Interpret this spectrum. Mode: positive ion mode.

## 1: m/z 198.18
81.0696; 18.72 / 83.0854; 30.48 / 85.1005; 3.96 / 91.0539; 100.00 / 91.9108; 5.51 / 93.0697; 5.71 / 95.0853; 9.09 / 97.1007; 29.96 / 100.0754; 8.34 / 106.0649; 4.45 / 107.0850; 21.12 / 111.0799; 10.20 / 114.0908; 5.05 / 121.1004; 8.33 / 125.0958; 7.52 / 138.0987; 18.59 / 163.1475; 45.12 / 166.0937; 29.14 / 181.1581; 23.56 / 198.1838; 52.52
No confident formula. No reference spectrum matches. RT = 406 s

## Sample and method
Source given for the study: environmental samples
Instrument: Q Exactive
Sample: material: soil dissolved organic matter; method: C18 reverse phase, positive mode, Q Exactive; extract: solid phase extraction (PPL), methanol; setting: Amazon rain-forest soil
Project: Soil DOM
